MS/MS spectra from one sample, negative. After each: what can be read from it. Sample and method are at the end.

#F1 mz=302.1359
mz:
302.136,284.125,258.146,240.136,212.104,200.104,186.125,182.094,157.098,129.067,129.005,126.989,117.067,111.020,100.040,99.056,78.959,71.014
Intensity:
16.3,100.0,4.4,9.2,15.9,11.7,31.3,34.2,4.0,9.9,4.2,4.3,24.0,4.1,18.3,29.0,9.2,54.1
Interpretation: Tentatively Nicotianamine, NC(CCNC(CCN1CCC1C(=O)O)C(=O)O)C(=O)O (C12H21N3O6, [M-H]-). Likely class: Carboxylic acids and derivatives. Energy setting: 27.5.
Possible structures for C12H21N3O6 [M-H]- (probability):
Nicotianamine, NC(CCNC(CCN1CCC1C(=O)O)C(=O)O)C(=O)O 53%
something else 47%
Fragment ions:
71.014: C3H3O2-
99.056: C4H7N2O-
100.040: C4H6NO2-
111.020: C4H3N2O2-
117.067: C4H9N2O2-
129.067: C5H9N2O2-
157.098: C7H13N2O2-
182.094: C8H12N3O2-
186.125: C8H16N3O2-
200.104: C8H14N3O3-
212.104: C9H14N3O3- (loss of C3H6O3)
240.136: C11H18N3O3- (loss of CH2O3)
258.146: C11H20N3O4- (loss of CO2)
284.125: C12H18N3O5- (loss of H2O)
302.136: C12H20N3O6- precursor

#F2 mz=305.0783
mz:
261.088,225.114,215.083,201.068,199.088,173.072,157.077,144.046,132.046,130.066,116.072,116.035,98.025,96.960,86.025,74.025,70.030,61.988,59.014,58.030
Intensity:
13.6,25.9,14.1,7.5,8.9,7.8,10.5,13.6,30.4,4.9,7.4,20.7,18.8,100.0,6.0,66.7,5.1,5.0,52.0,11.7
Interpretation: Losses from the precursor: CO2 to 261.088. By mass alone: 157.077 C10H9N2-, 116.035 C4H6NO3-, 98.025 C4H4NO2-, 86.025 C3H4NO2-, 74.025 C2H4NO2-, 70.030 C3H4NO-, 59.014 C2H3O2-, 58.030 C2H4NO-. Possible markers: 74.025 (glycinate). Energy setting: 27.5.

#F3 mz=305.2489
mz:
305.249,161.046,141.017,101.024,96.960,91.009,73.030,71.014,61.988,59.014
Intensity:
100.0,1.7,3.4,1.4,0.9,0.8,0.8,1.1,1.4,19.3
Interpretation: Tentative formulas, best first: C20H33O2- (39% of fragment height). Top candidate: [M-H]- of C20H34O2. Assuming C20H33O2-: fragments: 73.030 C3H5O2-, 71.014 C3H3O2-, 59.014 C2H3O2-. Energy setting: 27.5.

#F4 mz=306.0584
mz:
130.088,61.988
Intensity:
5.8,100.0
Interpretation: Tentative formulas, best first: C10H16N3O4S2- (100% of fragment height); C9H12N3O9- (93% of fragment height). Energy setting: 27.5.

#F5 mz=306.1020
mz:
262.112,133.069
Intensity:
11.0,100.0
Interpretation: Losses from the precursor: CO2 to 262.112. Tentative formulas, best first: C12H20NO6S- (92% of fragment height). Top candidate: [M-H]- of C12H21NO6S. Assuming C12H20NO6S-: fragments: 262.112 C11H20NO4S-, 133.069 C6H13OS-. Energy setting: 27.5.

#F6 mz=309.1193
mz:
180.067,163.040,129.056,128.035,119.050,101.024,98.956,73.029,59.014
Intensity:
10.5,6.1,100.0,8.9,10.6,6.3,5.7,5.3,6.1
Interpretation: Losses from the precursor: C6H12O6 to 129.056. By mass alone: 129.056 C6H9O3-, 128.035 C5H6NO3-, 101.024 C4H5O3-, 73.029 C3H5O2-, 59.014 C2H3O2-. Energy setting: 27.5.

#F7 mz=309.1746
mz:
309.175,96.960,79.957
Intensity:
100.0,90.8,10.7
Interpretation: Likely C12-ae1s (tentative), CCCCCCCCCCCCOCCOS(=O)(=O)O or a close isomer (C14H30O5S, [M-H]-). Energy setting: 27.5.
Possible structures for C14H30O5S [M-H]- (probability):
C12-ae1s (tentative), CCCCCCCCCCCCOCCOS(=O)(=O)O 81%
something else 19%
Fragment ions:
96.960: HO4S-
309.175: C14H29O5S- precursor

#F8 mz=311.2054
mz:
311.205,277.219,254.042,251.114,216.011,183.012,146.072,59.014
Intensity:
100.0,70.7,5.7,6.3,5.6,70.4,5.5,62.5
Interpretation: By mass alone: 59.014 C2H3O2-. Energy setting: 27.5.

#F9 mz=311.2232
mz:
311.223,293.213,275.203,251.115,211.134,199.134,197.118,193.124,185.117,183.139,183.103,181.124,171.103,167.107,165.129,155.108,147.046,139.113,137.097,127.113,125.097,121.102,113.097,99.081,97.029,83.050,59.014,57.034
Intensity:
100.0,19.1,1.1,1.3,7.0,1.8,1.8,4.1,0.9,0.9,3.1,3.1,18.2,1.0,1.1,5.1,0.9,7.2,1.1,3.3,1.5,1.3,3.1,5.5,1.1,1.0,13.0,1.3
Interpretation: A weak lead: FA 18:2;O2, C18H32O4, [M-H]-. Energy setting: 27.5.
Fragment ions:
57.034: C3H5O-
59.014: C2H3O2-
83.050: C5H7O-
97.029: C5H5O2-
99.081: C6H11O-
113.097: C7H13O-
121.102: C9H13-
125.097: C8H13O-
127.113: C8H15O-
137.097: C9H13O-
139.113: C9H15O-
147.046: C9H7O2-
155.108: C9H15O2-
165.129: C11H17O-
167.107: C10H15O2-
171.103: C9H15O3-
181.124: C11H17O2-
183.103: C10H15O3-
183.139: C11H19O2-
185.117: C10H17O3-
193.124: C12H17O2-
197.118: C11H17O3-
199.134: C11H19O3-
211.134: C12H19O3-
293.213: C18H29O3- (loss of H2O)
311.223: C18H31O4- precursor

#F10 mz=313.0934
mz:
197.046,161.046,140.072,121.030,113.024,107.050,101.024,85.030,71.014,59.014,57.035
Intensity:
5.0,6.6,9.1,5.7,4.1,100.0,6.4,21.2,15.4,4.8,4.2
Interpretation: Tentatively O=C(O)Cc1ccc(OC2OC(CO)C(O)C(O)C2O)cc1 or a related isomer (C14H18O8, [M-H]-). Likely class: Organooxygen compounds. Energy setting: 27.5.
Possible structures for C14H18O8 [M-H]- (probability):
O=C(O)Cc1ccc(OC2OC(CO)C(O)C(O)C2O)cc1 26%
something else 74%
Fragment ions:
57.035: C3H5O-
59.014: C2H3O2-
71.014: C3H3O2-
85.030: C4H5O2-
101.024: C4H5O3-
107.050: C7H7O-
113.024: C5H5O3-
121.030: C7H5O2-
161.046: C6H9O5-
197.046: C9H9O5-

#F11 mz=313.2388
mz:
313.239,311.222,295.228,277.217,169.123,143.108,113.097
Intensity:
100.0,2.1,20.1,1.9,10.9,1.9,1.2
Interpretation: A weak lead: FA 18:1;O2, C18H34O4, [M-H]-. Energy setting: 27.5.
Fragment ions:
113.097: C7H13O-
143.108: C8H15O2-
169.123: C10H17O2-
277.217: C18H29O2- (loss of 2 H2O)
295.228: C18H31O3- (loss of H2O)
313.239: C18H33O4- precursor

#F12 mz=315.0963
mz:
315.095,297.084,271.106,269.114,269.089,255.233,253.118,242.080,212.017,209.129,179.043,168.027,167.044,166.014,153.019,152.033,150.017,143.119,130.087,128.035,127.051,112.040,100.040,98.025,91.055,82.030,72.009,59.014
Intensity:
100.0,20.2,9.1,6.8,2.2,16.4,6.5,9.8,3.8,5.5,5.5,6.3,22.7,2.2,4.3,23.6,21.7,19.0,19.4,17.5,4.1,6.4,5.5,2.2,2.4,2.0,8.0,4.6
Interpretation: Losses from the precursor: CO2 to 271.106. By mass alone: 143.119 C7H15N2O-, 130.087 C6H12NO2-, 128.035 C5H6NO3-, 127.051 C5H7N2O2-, 112.040 C5H6NO2-, 100.040 C4H6NO2-, 98.025 C4H4NO2-, 91.055 C7H7-, 82.030 C4H4NO-, 72.009 C2H2NO2-, 59.014 C2H3O2-. Tentative formulas, best first: C14H14F3N2O3- (73% of fragment height). Energy setting: 27.5.

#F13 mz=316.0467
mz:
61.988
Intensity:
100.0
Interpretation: Best ion formula, uncertain: C15H10NO7-. Energy setting: 27.5.

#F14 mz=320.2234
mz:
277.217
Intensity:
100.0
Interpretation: Losses from the precursor: HNCO to 277.217. Tentative formulas, best first: C19H30NO3- (85% of fragment height). Top candidate: [M-H]- of C19H31NO3. Energy setting: 27.5.

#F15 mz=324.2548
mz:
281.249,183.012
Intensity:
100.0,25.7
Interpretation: Losses from the precursor: HNCO to 281.249. Tentative formulas, best first: C19H34NO3- (52% of fragment height). Top candidate: [M-H]- of C19H35NO3. Energy setting: 27.5.

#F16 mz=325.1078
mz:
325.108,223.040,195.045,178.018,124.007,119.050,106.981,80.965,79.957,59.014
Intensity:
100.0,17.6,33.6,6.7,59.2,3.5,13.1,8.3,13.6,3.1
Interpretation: [M-H]- of C11H22N2O7S, probably CC(C)(CO)C(O)C(=O)NCCC(=O)NCCS(=O)(=O)O. Energy setting: 27.5.
Possible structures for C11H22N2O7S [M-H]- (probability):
CC(C)(CO)C(O)C(=O)NCCC(=O)NCCS(=O)(=O)O 75%
something else 25%
Fragment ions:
59.014: C2H3O2-
80.965: HO3S-
106.981: C2H3O3S-
119.050: C8H7O-
124.007: C2H6NO3S- taurine
178.018: C5H8NO4S- from *CCC(=O)NCCS(=O)(=O)O
195.045: C5H11N2O4S- from *NCCC(=O)NCCS(=O)(=O)O
223.040: C6H11N2O5S- from *C(=O)NCCC(=O)NCCS(=O)(=O)O
325.108: C11H21N2O7S- precursor

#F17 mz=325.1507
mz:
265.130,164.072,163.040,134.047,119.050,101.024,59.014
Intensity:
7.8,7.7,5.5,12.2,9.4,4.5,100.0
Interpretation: Likely formula C11H22O7 ([M+CH3COO]-, ion C13H25O9-). Energy setting: 27.5.
Fragment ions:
59.014: C2H3O2-
101.024: C4H5O3-
119.050: C8H7O-
163.040: C9H7O3-
265.130: C11H21O7- (loss of C2H4O2)

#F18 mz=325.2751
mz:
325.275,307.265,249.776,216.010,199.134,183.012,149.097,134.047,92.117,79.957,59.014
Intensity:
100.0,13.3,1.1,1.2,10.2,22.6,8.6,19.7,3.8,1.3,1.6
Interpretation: Best ion formula, uncertain: C20H37O3-. Energy setting: 27.5.

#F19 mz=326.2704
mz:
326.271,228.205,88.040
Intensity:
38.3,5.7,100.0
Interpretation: Tentatively Ala-C16:0, CCCCCCCCCCCCCCCC(=O)NC(C)C(=O)O or a related isomer (C19H37NO3, [M-H]-). Likely class: Carboxylic acids and derivatives. Energy setting: 27.5.
Possible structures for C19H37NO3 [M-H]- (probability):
Ala-C16:0, CCCCCCCCCCCCCCCC(=O)NC(C)C(=O)O 56%
2-[hexadecanoyl(methyl)amino]acetic acid, CCCCCCCCCCCCCCCC(=O)N(C)CC(=O)O 11%
something else 33%
Fragment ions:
88.040: C3H6NO2-
326.271: C19H36NO3- precursor

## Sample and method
Species named by the depositors: Glycine max
Mass spectrometer: Q Exactive
Title: Reference metabolome of Glycine max, several tissues, redundant spectra removed
